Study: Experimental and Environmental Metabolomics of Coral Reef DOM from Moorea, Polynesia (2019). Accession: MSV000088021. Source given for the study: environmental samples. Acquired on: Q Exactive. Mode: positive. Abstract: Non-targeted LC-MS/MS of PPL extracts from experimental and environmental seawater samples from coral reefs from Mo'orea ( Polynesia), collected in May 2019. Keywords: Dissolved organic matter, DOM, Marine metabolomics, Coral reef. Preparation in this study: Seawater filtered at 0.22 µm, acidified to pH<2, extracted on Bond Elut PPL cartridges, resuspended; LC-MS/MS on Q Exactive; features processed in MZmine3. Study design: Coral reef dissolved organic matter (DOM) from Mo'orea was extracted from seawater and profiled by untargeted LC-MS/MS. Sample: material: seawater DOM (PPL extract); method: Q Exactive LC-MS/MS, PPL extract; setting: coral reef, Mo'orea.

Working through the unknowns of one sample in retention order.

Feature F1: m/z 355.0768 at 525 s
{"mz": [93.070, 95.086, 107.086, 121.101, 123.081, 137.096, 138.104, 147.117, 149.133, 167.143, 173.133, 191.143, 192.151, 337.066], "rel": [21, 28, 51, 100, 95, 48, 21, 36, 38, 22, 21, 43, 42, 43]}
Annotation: Losses from the precursor: H2O to 337.066. Low-mass fragments fit 149.133 C11H17+, 147.117 C11H15+, 137.096 C9H13O+, 107.086 C8H11+, 95.086 C7H11+, 93.070 C7H9+. Ranked ion formulas (unconfirmed): C17H20ClO4S+ 0.44. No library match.

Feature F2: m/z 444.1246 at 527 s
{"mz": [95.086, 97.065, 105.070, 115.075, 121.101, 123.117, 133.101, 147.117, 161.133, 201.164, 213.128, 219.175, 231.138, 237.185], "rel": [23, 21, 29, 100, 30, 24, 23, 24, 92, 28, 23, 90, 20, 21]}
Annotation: Low-mass fragments fit 161.133 C12H17+, 147.117 C11H15+, 133.101 C10H13+, 123.117 C9H15+, 115.075 C6H11O2+, 105.070 C8H9+, 97.065 C6H9O+, 95.086 C7H11+. Formula: undetermined. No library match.

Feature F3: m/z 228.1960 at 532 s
{"mz": [99.044, 130.159, 228.196], "rel": [45, 100, 19], "annotation": ["C5H7O2+ loss of C8H19N", "C8H20N+ loss of C5H6O2", "C13H26NO2+ (precursor)"]}
Annotation: C13H26NO2+; most likely C13H25NO2 as [M+H]+. No structure assigned.
Candidates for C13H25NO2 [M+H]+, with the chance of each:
- N-octyl-4-oxopentanamide, CCCCCCCCNC(=O)CCC(C)=O 0.35
- none of these 0.65

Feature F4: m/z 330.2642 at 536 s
{"mz": [95.049, 95.086, 109.101, 119.086, 121.101, 127.075, 145.101, 161.096, 161.133, 163.112, 185.133, 203.143, 221.154, 253.180], "rel": [53, 31, 29, 39, 43, 73, 42, 32, 34, 34, 49, 91, 100, 56], "annotation": ["C6H7O+", "C7H11+", "C8H13+", "C9H11+", "", "C7H11O2+", "C11H13+ loss of C7H23NO4", "C11H13O+ loss of C7H23NO3", "C12H17+ loss of C6H19NO4", "C11H15O+ loss of C7H21NO3", "", "", "", "C15H25O3+ loss of C3H11NO"]}
Annotation: C18H36NO4+; most likely C18H32O4 as [M+NH4]+. No structure assigned. This scan alone may not settle the call.

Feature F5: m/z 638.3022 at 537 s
{"mz": [87.044, 99.044, 105.055, 109.065, 155.070, 173.081, 191.091, 241.108, 259.117, 277.129, 345.154, 363.167, 431.194, 449.202], "rel": [34, 4, 4, 5, 100, 19, 8, 15, 30, 8, 16, 5, 7, 4], "annotation": ["C4H7O2+", "", "C4H9O3+", "C7H9O+", "C8H11O3+", "C8H13O4+", "C8H15O5+", "C12H17O5+", "C12H19O6+", "C12H21O7+", "C16H25O8+", "", "", ""]}
Annotation: [M+NH4]+ of C28H44O15, probably CC(O)CC(=O)OC(C)CC(=O)OC(C)CC(=O)OC(C)CC(=O)OC(C)CC(=O)OC(C)CC(=O)OC(C)CC(=O)O.
Candidates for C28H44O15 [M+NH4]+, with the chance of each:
- CC(O)CC(=O)OC(C)CC(=O)OC(C)CC(=O)OC(C)CC(=O)OC(C)CC(=O)OC(C)CC(=O)OC(C)CC(=O)O 0.73
- none of these 0.27

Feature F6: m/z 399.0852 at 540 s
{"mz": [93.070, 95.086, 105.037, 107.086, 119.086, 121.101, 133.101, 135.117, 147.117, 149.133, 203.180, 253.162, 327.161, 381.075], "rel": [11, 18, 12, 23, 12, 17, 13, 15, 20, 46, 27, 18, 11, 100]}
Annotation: Losses from the precursor: H2O to 381.075. Low-mass fragments fit 149.133 C11H17+, 147.117 C11H15+, 135.117 C10H15+, 133.101 C10H13+, 119.086 C9H11+, 107.086 C8H11+, 95.086 C7H11+, 93.070 C7H9+. Ranked ion formulas (unconfirmed): C16H19N2O8S+ 0.25. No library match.

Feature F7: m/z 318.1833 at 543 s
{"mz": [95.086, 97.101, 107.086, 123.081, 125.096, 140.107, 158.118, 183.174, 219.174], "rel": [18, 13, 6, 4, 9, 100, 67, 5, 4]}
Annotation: Low-mass fragments fit 158.118 C8H16NO2+, 140.107 C8H14NO+, 125.096 C8H13O+, 107.086 C8H11+, 97.101 C7H13+, 95.086 C7H11+. Ranked ion formulas (unconfirmed): C16H29ClNO3+ 0.14. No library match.

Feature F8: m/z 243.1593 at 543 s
{"mz": [81.070, 91.054, 105.070, 119.086, 121.101, 123.117, 147.117, 157.101, 165.128, 175.112, 193.122, 211.133, 226.081, 229.144], "rel": [15, 7, 11, 10, 8, 11, 67, 12, 32, 17, 13, 9, 30, 100], "annotation": ["C6H9+ loss of C7H14O4", "C7H7+ loss of C6H16O4", "C8H9+ loss of C5H14O4", "C9H11+ loss of C4H12O4", "", "C9H15+ loss of C4H8O4", "C11H15+ loss of C2H8O4", "C12H13+ loss of CH10O4", "C11H17O+ loss of C2H6O3", "C12H15O+ loss of CH8O3", "C12H17O2+ loss of CH6O2", "C12H19O3+ loss of CH4O", "", "C12H21O4+ loss of CH2"]}
Annotation: Tentatively the lipid FA 12:2;O2 methyl ester (C13H22O4, [M+H]+).
